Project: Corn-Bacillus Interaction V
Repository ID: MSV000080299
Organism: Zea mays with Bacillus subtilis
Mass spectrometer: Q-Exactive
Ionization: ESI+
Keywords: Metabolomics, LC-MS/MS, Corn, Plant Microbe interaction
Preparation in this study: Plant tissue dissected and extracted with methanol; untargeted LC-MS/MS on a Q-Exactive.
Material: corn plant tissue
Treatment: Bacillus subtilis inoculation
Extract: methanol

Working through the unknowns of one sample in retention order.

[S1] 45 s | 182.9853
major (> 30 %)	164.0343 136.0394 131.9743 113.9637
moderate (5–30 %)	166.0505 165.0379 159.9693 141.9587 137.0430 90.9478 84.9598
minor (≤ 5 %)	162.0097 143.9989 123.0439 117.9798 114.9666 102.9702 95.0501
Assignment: Likely inorganic or metal-containing ion. Estimated probability 0.80.

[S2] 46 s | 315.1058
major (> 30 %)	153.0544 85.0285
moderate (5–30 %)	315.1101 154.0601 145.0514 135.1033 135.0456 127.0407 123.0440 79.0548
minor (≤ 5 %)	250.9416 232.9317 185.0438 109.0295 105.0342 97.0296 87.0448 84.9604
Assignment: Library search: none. No confident formula. Fragments with one fitting formula: 85.0285 C4H5O2+, 79.0548 C6H7+.

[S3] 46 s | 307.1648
major (> 30 %)	307.1646 [precursor]
moderate (5–30 %)	262.1630 261.1596 [C15H21N2O2+ (loss of CH2O2)]
minor (≤ 5 %)	261.1345 216.1053 128.1084 116.1078 84.0809 [C5H10N+]
Assignment: Tentative composition C16H23N2O4+. A better scan would help confirm this. Estimated probability 0.78.

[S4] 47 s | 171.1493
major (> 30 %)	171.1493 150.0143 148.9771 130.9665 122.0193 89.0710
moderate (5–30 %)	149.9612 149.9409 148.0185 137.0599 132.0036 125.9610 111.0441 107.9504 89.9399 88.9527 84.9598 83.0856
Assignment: Tentative composition C9H19N2O+. A better scan would help confirm this. Much of the strong signal is not assigned to this ion.

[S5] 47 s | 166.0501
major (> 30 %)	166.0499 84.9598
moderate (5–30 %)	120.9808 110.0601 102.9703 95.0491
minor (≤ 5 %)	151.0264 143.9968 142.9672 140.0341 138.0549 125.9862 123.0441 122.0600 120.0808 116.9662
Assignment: Probably not a sample metabolite as such: calcium adduct ion, CaC2H12N3O3+. Estimated probability 0.59.

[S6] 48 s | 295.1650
major (> 30 %)	295.1646 [precursor]
moderate (5–30 %)	250.9391 232.9280 190.0858 [C11H12NO2+] 162.0914 [C10H12NO+] 135.0440 [C8H7O2+] 86.0966 [C5H12N+]
minor (≤ 5 %)	249.1601 [C14H21N2O2+ (loss of CH2O2)] 222.9462 208.1000 [C14H12N2+•] 204.9364 161.0616 136.0774 134.0604 [C8H8NO+] 107.0491 [C7H7O+] 97.1020 84.9607 81.0708 [C6H9+]
Assignment: Tentatively Ile-Tyr, CCC(C)C(N)C(=O)NC(Cc1ccc(O)cc1)C(=O)O or a related isomer (C15H22N2O4, [M+H]+). Estimated probability 0.50.
Chance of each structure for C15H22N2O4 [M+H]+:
H-Leu-Tyr-OH, CC(C)CC(N)C(=O)NC(Cc1ccc(O)cc1)C(=O)O 15%
Ile-Tyr, CCC(C)C(N)C(=O)NC(Cc1ccc(O)cc1)C(=O)O 5%
other 80%

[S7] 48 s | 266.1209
major (> 30 %)	204.1021 [C12H14NO2+ (loss of C2H6S)] 147.0441 [C9H7O2+]
moderate (5–30 %)	205.1055 148.0475
Assignment: Ion C14H20NO2S+, likely [M]+ of C14H20NO2S; structure open. Estimated probability 0.87.
Chance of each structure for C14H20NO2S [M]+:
C[S+](C)CCCNC(=O)C=Cc1ccc(O)cc1 (in silico) 24%
other 76%

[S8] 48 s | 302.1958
major (> 30 %)	302.1957 [precursor] 102.0914 [C5H12NO+]
moderate (5–30 %)	140.0423 139.0389 [C7H7O3+] 123.1169 [C9H15+] 103.0947 81.0700 [C6H9+]
minor (≤ 5 %)	128.1071 124.1203 95.0494 [C6H7O+] 84.0809
Assignment: Tentatively CC1(C)CC(OC(=O)CCC(=O)O)CC(C)(C)N1CCO (C15H27NO5, [M+H]+). Estimated probability 0.64.
Chance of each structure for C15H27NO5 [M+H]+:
CC1(C)CC(OC(=O)CCC(=O)O)CC(C)(C)N1CCO 64%
CC1(C)CC(O)CC(C)(C)N1CCOC(=O)CCC(=O)O 5%
CCON1C(C)(C)CC(OC(=O)CCC(=O)O)CC1(C)C 4%
CC(O)N1C(C)(C)CC(OC(=O)CCC(=O)O)CC1(C)C 3%
other 24%

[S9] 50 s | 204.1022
major (> 30 %)	204.1021 [precursor] 147.0442 [C9H7O2+ (loss of C3H7N)]
moderate (5–30 %)	163.9405 148.0475 139.9822
minor (≤ 5 %)	181.9512 146.9619 141.9783 128.9506 119.0490 105.9349 84.9598
Assignment: Tentative composition C12H14NO2+. Estimated probability 0.82.

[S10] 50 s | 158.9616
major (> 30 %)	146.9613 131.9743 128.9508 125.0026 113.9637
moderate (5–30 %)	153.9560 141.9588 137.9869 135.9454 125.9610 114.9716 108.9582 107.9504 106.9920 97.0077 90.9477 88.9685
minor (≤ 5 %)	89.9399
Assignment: Likely inorganic or metal-containing ion. Estimated probability 0.80.

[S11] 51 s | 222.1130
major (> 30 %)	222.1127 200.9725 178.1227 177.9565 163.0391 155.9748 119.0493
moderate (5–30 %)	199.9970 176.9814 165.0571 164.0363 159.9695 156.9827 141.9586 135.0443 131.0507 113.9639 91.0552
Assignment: The ion is C12H16NO3+.

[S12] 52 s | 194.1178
major (> 30 %)	194.1176 [precursor] 135.0441 [C8H7O2+ (loss of C3H9N)]
moderate (5–30 %)	178.0500 166.0500 150.0551 [C8H8NO2+ (loss of C3H8)] 136.0476 107.0491 [C7H7O+ (loss of C4H9NO)]
minor (≤ 5 %)	181.0368 172.9538 170.9730 140.0708 [C7H10NO2+ (loss of C4H6)] 139.0630 137.0471 123.0441 [C7H7O2+ (loss of C4H9N)] 122.0603 [C7H8NO+ (loss of C4H8O)] 113.9637 110.0602 [C6H8NO+ (loss of C5H8O)] 95.0491 [C6H7O+ (loss of C5H9NO)]
Assignment: Ion C11H16NO2+, likely [M+H]+ of C11H15NO2; structure open. Estimated probability 0.72.

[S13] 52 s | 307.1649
major (> 30 %)	307.1648 [precursor]
moderate (5–30 %)	262.1667 [C15H22N2O2+•] 261.1595 [C15H21N2O2+ (loss of CH2O2)]
minor (≤ 5 %)	284.9956 207.1743 [C14H23O+ (loss of C2N2O3)] 194.0919 168.7943 162.0646 161.0605 [C10H9O2+] 157.1339 [C8H17N2O+] 113.1083 [C6H13N2+] 100.1128 [C6H14N+] 84.9603 84.0815 [C5H10N+] 81.0705 [C6H9+]
Assignment: Tentative composition C16H23N2O4+. A better scan would help confirm this. Estimated probability 0.75.

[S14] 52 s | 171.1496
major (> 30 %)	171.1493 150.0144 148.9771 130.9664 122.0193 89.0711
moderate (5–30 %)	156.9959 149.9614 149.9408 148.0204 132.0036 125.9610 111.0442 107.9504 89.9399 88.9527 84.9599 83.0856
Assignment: Tentative composition C9H19N2O+. A better scan would help confirm this. Much of the strong signal is not assigned to this ion.

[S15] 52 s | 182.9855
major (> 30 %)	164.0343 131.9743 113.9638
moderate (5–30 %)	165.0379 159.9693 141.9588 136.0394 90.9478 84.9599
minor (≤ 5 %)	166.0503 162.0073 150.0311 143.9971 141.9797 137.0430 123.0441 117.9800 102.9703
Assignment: Likely inorganic or metal-containing ion. Estimated probability 0.80.

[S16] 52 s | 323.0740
major (> 30 %)	323.0736 [precursor] 185.0421 [C6H10NaO5+]
moderate (5–30 %)	186.0479 161.0232 [C9H5O3+]
minor (≤ 5 %)	116.0714
Assignment: Ion C13H16NaO8+, likely [M+Na]+ of C13H16O8; structure open. A better scan would help confirm this. Estimated probability 0.87.

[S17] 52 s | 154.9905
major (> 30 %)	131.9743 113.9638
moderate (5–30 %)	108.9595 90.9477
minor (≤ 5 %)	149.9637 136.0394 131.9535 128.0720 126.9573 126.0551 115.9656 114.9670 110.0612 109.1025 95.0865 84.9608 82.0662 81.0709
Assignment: Likely inorganic or metal-containing ion. Estimated probability 0.80.

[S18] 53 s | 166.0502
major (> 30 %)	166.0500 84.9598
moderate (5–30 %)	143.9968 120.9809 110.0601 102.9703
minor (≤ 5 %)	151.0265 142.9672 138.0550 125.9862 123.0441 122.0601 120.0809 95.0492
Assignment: Probably not a sample metabolite as such: calcium adduct ion, CaC2H12N3O3+. Estimated probability 0.59.

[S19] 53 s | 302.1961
major (> 30 %)	302.1957 [precursor] 102.0914 [C5H12NO+]
moderate (5–30 %)	123.1167 [C9H15+] 103.0955
minor (≤ 5 %)	107.0498 81.0704 [C6H9+]
Assignment: Tentatively CC1(C)CC(OC(=O)CCC(=O)O)CC(C)(C)N1CCO (C15H27NO5, [M+H]+). Estimated probability 0.66.
Chance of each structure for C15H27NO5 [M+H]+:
CC1(C)CC(OC(=O)CCC(=O)O)CC(C)(C)N1CCO 66%
CC1(C)CC(O)CC(C)(C)N1CCOC(=O)CCC(=O)O 5%
CCON1C(C)(C)CC(OC(=O)CCC(=O)O)CC1(C)C 4%
CC(O)N1C(C)(C)CC(OC(=O)CCC(=O)O)CC1(C)C 3%
other 22%

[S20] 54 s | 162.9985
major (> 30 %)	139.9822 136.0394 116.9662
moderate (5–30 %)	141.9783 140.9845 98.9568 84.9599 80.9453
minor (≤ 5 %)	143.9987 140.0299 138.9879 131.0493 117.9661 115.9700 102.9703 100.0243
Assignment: Likely inorganic or metal-containing ion. Estimated probability 0.80.

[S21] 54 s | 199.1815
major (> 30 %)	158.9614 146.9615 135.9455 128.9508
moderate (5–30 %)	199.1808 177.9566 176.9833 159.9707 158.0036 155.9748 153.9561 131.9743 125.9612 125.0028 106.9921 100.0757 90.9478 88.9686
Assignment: Tentative composition C11H23N2O+. The call may need more than this one scan. Much of the strong signal is not assigned to this ion.

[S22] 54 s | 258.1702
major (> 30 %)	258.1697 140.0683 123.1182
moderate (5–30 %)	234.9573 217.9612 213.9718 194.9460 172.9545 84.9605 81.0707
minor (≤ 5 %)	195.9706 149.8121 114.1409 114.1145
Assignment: The ion is C13H24NO4+. A better scan would help confirm this.

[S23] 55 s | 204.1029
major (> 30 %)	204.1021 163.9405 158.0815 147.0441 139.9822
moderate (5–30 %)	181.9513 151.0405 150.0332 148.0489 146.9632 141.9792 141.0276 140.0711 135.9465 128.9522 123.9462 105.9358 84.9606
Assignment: Ion C12H14NO2+, likely [M+H]+ of C12H13NO2; structure open. Much of the strong signal is not assigned to this ion.

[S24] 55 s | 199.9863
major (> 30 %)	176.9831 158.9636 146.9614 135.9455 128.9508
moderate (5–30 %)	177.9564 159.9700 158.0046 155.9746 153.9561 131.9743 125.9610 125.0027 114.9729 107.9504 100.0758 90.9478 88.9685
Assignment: Likely inorganic or metal-containing ion. Estimated probability 0.80.

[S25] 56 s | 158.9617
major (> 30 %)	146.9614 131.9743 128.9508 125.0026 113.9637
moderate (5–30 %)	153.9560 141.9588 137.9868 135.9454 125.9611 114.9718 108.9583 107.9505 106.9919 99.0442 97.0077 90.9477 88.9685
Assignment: Likely inorganic or metal-containing ion. Estimated probability 0.80.
